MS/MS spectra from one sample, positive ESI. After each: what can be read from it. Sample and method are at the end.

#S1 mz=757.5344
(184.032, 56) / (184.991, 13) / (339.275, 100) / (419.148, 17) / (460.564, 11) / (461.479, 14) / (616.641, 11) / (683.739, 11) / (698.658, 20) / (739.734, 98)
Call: Ion formula probably C42H78O9P+. This scan alone may not settle the call. Some main peaks are unassigned, so the spectrum may be mixed. Eluted at 2999 s.

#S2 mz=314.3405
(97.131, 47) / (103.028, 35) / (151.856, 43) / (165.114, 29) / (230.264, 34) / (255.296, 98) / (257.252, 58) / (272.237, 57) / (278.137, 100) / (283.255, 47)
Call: Ion formula probably C20H44NO+. This scan alone may not settle the call. Some main peaks are unassigned, so the spectrum may be mixed. Eluted at 3002 s.

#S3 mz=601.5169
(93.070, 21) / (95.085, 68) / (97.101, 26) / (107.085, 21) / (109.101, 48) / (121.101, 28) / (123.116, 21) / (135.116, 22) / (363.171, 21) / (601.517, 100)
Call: Ion C39H69O4+, likely [M+H-H2O]+ of C39H70O5; structure open. Eluted at 3006 s.
Annotated peaks: m/z 93.070 C7H9+; m/z 95.085 C7H11+; m/z 97.101 C7H13+; m/z 107.085 C8H11+; m/z 109.101 C8H13+; m/z 121.101 C9H13+; m/z 123.116 C9H15+; m/z 135.116 C10H15+; m/z 601.517 C39H69O4+ (precursor)

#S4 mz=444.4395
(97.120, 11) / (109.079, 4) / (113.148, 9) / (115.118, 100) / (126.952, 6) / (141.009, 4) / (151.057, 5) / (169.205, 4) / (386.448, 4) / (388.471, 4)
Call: Ion formula probably C27H58NO3+. This scan alone may not settle the call. Some main peaks are unassigned, so the spectrum may be mixed. Eluted at 3008 s.

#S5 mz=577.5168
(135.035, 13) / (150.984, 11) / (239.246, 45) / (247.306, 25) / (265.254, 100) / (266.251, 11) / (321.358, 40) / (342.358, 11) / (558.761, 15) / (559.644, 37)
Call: Ion formula probably C37H69O4+. Eluted at 3010 s.

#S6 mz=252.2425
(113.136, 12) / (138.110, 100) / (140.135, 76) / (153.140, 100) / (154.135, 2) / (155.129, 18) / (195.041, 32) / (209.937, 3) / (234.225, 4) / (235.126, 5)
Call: Ion formula C15H30N3+; adduct and structure open. This scan alone may not settle the call. Some main peaks are unassigned, so the spectrum may be mixed. Eluted at 3015 s.

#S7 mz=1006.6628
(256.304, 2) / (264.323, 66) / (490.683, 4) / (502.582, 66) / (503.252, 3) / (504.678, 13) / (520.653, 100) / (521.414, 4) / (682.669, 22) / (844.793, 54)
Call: Ion formula C52H96NO17+; adduct and structure open. This scan alone may not settle the call. Some main peaks are unassigned, so the spectrum may be mixed. Eluted at 3038 s.

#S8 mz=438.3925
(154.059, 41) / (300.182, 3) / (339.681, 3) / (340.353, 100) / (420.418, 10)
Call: Ion formula C27H52NO3+; adduct and structure open. This scan alone may not settle the call. Some main peaks are unassigned, so the spectrum may be mixed. Eluted at 3042 s.

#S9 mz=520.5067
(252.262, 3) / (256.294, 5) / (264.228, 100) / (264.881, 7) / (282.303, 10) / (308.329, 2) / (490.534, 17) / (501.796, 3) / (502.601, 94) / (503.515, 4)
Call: Ion formula C34H66NO2+; adduct and structure open. This scan alone may not settle the call. Some main peaks are unassigned, so the spectrum may be mixed. Eluted at 3042 s.

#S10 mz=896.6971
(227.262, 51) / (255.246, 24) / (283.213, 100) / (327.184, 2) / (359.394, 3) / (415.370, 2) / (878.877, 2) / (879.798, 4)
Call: Ion formula probably C48H98NO13+. This scan alone may not settle the call. Eluted at 3043 s.

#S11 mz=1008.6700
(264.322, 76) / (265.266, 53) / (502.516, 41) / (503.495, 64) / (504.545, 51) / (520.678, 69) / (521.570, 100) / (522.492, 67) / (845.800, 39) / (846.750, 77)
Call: Ion formula probably C52H96NO17+. The selected precursor is its M+2 isotope peak. Eluted at 3046 s.

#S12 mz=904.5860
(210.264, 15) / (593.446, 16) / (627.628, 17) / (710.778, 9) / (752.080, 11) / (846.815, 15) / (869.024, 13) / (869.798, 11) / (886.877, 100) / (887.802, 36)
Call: Ion formula probably C47H87NO13P+. Some main peaks are unassigned, so the spectrum may be mixed. Eluted at 3050 s.

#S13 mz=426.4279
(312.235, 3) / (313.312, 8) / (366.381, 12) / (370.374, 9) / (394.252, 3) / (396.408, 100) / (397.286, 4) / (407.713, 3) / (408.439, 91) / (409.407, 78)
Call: Ion formula probably C27H56NO2+. Some main peaks are unassigned, so the spectrum may be mixed. Eluted at 3055 s.

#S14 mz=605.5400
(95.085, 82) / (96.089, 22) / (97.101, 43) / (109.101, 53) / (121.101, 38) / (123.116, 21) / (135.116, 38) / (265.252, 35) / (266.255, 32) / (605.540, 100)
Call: Ion formula probably C39H71O4+. The selected precursor is its M+2 isotope peak. Eluted at 3062 s.

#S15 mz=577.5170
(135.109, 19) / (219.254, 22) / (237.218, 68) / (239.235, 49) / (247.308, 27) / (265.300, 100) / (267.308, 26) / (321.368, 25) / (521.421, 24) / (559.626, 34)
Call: Ion formula C37H69O4+; adduct and structure open. This scan alone may not settle the call. Some main peaks are unassigned, so the spectrum may be mixed. Eluted at 3070 s.

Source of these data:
Species: Homo sapiens
MS platform: LTQ Orbitrap Velos
Sample: method: lipidomics LC-MS/MS positive mode, HSS T3 column, LTQ Orbitrap Velos; treatment: mock infection; time: 48 h; material: primary human airway epithelial cells
Dataset: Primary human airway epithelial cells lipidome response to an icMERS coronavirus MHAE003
